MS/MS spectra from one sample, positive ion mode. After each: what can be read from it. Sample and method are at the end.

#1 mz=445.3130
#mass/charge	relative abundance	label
85.0299	29
95.0856	14	C7H11+
97.1020	13	C7H13+
105.0128	13
109.1033	15
133.0981	14
137.0933	21	C7H14NaO+
144.0637	17
147.1180	16
149.1400	15
151.0742	25	C9H11O2+
160.1197	15
163.1172	14
165.0909	207	C10H13O2+
166.0963	23
169.1034	13
179.0654	15
184.0768	15
205.1231	27	C13H17O2+
205.1915	14
223.2015	13	C13H28NaO+
238.0866	16
255.2028	12
259.1463	12
261.2208	12
293.2578	12
351.2414	11
445.3141	1000	C22H46NaO7+ (precursor)
Best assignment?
Ion formula probably C22H46NaO7+. Another ion of the same compound would help confirm this. Eluted at 6.7 min.

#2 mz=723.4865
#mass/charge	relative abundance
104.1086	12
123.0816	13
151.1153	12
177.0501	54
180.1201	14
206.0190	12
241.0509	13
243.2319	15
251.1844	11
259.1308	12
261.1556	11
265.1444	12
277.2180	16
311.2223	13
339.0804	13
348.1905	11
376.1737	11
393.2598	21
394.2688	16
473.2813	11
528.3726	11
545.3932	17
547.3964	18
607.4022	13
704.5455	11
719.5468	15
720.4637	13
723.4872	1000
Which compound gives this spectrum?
Composition C35H72NaO13+; not identified further. Another ion of the same compound would help confirm this. Eluted at 6.9 min.

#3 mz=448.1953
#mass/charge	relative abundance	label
86.0967	78	C5H12N+
110.0740	130
111.0560	69	C5H7N2O+
114.1055	71
132.0483	97
151.0625	85
152.0327	85
156.0760	84	C6H10N3O2+
162.0510	255
168.0880	90	C6H10N5O+
175.1212	76
177.0586	113
190.0970	64	C10H12N3O+
201.1233	76	C9H17N2O3+
203.1112	70
216.1010	80	C13H14NO2+
230.0887	153	C7H12N5O4+
245.0939	93
251.1295	74	C15H15N4+
259.1193	1000	C13H15N4O2+
260.1205	99
284.1139	173
285.1185	187	C11H17N4O5+
301.1389	139
302.1265	226
332.1953	76
406.1732	291	C18H24N5O6+
448.1936	133	C19H26N7O6+ (precursor)
Annotation?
Ion formula probably C19H26N7O6+. A better scan would help confirm this. Eluted at 2.9 min.
Structure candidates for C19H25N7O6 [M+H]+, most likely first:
- NC1=NC2NCC(CNc3ccc(C(=O)NC(CCC(=O)O)C(=O)O)cc3)NC2C(=O)N1, p=37%
- something else, p=63%

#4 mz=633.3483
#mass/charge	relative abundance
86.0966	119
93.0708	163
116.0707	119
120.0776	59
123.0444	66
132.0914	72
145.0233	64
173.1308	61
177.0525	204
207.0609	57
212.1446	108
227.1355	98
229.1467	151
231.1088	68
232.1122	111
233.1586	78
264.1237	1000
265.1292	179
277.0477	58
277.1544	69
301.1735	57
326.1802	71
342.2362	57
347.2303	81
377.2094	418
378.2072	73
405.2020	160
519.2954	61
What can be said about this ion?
Fragments with one fitting formula: 123.0444 C7H7O2+, 116.0707 C5H10NO2+, 86.0966 C5H12N+. Eluted at 4.6 min.

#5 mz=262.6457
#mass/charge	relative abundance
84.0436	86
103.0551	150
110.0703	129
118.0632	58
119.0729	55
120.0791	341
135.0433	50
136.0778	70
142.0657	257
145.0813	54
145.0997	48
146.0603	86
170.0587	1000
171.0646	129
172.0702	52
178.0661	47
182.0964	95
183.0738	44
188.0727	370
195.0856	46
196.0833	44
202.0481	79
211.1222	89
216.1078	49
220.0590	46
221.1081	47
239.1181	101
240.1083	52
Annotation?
Not annotated. Eluted at 2.8 min.

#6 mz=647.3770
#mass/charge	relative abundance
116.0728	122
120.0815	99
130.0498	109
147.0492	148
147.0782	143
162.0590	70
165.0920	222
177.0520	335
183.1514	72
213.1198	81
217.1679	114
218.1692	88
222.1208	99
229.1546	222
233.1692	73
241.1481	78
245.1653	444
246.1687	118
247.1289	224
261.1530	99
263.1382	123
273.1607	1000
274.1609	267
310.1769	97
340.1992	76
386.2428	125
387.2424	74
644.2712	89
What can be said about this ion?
Fragments with one fitting formula: 130.0498 C5H8NO3+, 120.0815 C8H10N+. Eluted at 3.9 min.

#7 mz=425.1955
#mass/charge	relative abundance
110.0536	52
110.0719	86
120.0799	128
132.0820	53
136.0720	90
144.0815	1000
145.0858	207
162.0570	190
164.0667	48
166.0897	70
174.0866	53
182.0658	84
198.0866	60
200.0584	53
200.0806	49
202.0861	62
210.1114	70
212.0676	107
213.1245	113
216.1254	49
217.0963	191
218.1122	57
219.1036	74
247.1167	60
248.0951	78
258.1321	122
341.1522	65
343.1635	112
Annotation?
Fragments with one fitting formula: 174.0866 C6H12N3O3+, 144.0815 C10H10N+, 120.0799 C8H10N+. Eluted at 2.9 min.

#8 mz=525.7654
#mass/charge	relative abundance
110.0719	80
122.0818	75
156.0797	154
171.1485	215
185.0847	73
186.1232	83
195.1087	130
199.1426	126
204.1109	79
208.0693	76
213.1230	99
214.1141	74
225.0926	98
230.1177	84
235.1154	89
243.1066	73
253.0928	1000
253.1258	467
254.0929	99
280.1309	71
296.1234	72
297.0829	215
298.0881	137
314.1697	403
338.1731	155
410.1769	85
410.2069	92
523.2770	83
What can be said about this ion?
Fragments with one fitting formula: 156.0797 C11H10N+, 122.0818 C4H12NO3+. Eluted at 3.0 min.

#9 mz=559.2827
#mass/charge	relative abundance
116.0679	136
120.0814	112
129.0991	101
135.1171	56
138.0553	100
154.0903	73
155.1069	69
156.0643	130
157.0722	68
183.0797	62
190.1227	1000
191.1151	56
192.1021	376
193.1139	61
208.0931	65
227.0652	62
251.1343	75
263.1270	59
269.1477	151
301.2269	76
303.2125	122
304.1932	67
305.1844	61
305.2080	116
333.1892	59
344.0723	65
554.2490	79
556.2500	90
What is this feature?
Fragments with one fitting formula: 155.1069 C9H15O2+, 138.0553 C7H8NO2+, 135.1171 C10H15+, 120.0814 C8H10N+. Eluted at 4.5 min.

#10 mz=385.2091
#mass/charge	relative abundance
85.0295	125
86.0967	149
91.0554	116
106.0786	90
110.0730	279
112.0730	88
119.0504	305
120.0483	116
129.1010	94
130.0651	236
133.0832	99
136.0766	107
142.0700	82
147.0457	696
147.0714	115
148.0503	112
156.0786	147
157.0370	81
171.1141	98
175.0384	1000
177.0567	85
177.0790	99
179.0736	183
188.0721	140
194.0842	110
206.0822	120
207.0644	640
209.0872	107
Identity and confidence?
Fragments with one fitting formula: 130.0651 C9H8N+, 86.0967 C5H12N+. Possible markers: 130.0651 (indole methylene). Eluted at 3.3 min.

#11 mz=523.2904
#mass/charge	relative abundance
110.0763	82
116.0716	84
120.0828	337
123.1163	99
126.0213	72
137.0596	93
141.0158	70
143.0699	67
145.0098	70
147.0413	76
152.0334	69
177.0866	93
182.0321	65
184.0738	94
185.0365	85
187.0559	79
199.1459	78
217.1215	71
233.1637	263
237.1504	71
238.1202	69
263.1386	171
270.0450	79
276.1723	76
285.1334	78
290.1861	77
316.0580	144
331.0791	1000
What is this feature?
Fragments with one fitting formula: 123.1163 C9H15+. Eluted at 4.8 min.

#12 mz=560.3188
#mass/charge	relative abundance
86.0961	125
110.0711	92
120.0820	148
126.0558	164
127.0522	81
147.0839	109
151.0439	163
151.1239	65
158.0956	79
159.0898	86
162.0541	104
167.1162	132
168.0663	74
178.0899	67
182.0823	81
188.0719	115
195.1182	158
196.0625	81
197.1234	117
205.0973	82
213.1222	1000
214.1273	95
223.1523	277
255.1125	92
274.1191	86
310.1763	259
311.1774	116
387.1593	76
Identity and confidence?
Fragments with one fitting formula: 168.0663 C8H10NO3+, 158.0956 C11H12N+, 86.0961 C5H12N+. Eluted at 3.0 min.

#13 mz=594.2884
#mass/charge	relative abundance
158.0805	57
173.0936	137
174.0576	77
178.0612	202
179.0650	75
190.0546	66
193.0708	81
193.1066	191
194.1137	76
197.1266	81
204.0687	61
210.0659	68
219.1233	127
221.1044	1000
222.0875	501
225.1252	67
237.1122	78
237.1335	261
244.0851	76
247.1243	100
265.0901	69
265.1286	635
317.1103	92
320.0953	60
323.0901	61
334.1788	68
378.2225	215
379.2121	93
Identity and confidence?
Unknown. Eluted at 2.9 min.

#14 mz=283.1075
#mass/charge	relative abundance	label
80.0496	61	C5H6N+
84.0796	89
91.0544	75	C7H7+
94.0292	66	C5H4NO+
96.0434	156	C5H6NO+
103.0555	84
110.0731	262
115.0541	225	C9H7+
117.0627	165
118.0652	1000	C8H8N+
119.0499	66	C8H7O+
120.0810	92	C8H10N+
122.0491	68
133.0632	62
143.0734	419	C10H9N+•
144.0814	439	C10H10N+
146.0605	699	C9H8NO+
147.0631	201
153.0760	62
154.0515	121	C10H6N2+•
155.0636	89
165.1414	69
168.0644	124	C8H10NO3+
170.0550	141
178.0351	61
188.0744	159
197.0901	62
219.0920	99	C15H11N2+
Which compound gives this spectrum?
C16H15N2O3+; most likely C16H14N2O3 as [M+H]+. No structure assigned. Eluted at 3.2 min.

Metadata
Source: Mus musculus
MS platform: maXis
Preparation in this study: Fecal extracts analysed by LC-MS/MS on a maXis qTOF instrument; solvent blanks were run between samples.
Time: 48 hours
Method: maXis qTOF, LC-MS/MS
Material: feces
Treatment: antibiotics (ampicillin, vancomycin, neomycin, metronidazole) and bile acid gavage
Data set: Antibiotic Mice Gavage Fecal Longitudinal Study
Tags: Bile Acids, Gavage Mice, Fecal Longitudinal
